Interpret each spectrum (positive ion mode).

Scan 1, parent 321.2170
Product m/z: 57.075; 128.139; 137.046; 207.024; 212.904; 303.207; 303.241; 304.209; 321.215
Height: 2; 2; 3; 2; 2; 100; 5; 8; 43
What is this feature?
Ion formula probably C18H29N2O3+. (p = 0.87). It comes off at 302 s.
Fragment ions: 303.207 C18H27N2O2+ (loss of H2O); 321.215 precursor

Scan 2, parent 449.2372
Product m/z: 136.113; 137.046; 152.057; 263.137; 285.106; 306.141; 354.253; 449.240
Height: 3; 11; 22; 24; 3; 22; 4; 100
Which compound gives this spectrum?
Ion formula probably C20H34N4NaO6+. This scan alone may not settle the call. (p = 0.79). It comes off at 312 s.
Fragment ions: 136.113 C9H14N+; 137.046 C5H5N4O+; 152.057 C7H8N2O2+•; 263.137 C12H20N2NaO3+; 285.106 C10H18N2NaO6+; 449.240 precursor

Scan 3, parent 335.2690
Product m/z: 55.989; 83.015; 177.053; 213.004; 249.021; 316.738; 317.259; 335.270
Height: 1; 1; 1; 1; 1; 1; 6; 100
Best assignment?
Ion formula probably C20H35N2O2+. (p = 0.85). It comes off at 307 s.
Fragment ions: 317.259 C20H33N2O+ (loss of H2O); 335.270 precursor

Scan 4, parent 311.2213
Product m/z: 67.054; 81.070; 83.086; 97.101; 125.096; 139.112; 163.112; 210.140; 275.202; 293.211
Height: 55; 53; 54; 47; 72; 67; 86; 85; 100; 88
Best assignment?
The ion is C18H31O4+. Likely class: Fatty Acyls. (p = 1.00). It comes off at 313 s.
Fragment ions: 67.054 C5H7+; 81.070 C6H9+; 83.086 C6H11+; 97.101 C7H13+; 125.096 C8H13O+; 139.112 C9H15O+; 163.112 C11H15O+; 210.140 C16H18+•; 293.211 C18H29O3+ (loss of H2O)

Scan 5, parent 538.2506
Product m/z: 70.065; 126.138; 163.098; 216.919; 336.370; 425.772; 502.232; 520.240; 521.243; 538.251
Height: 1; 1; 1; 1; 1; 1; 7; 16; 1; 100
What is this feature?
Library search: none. Ranked ion formulas (unconfirmed): C27H37N3NaO7+ (59% of fragment height). Neutral losses: H2O to 520.240. It comes off at 308 s.

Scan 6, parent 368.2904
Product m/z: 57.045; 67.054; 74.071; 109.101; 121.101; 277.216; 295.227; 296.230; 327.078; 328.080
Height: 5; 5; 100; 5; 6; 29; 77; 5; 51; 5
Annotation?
Ion formula probably C20H38N3O3+. (p = 0.70). It comes off at 301 s.
Chance of each structure for C20H37N3O3 [M+H]+: C=C(CCCO)C1CCC(C)(O)C2CCC(O)(CCNC(=N)NC)C2C1 (23%); something else (77%)
Fragment ions: 57.045 C2H5N2+; 67.054 C5H7+; 109.101 C8H13+; 121.101 C9H13+; 277.216 C18H29O2+ (loss of C2H9N3O); 295.227 C18H31O3+ (loss of C2H7N3)

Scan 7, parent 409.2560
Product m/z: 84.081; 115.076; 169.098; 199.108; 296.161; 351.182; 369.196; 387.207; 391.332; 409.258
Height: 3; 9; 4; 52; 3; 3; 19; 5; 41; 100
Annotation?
Ion formula probably C21H38NaO6+. Another ion of the same compound would help confirm this. It comes off at 310 s.

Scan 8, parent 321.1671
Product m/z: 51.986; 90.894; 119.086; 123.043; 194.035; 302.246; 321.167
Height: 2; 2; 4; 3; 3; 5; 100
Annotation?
The ion is C16H26NaO5+. Another ion of the same compound would help confirm this. It comes off at 307 s.

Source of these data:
Organism listed for the study: Mammalia
Acquired on: Q Exactive
Study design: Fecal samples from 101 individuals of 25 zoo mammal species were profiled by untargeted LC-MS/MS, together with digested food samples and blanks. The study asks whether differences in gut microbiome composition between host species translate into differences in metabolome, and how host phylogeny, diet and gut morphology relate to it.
Extract: 50% methanol
Material: in vitro digested food
Method: LC-MS/MS, Q Exactive, DDA
Study: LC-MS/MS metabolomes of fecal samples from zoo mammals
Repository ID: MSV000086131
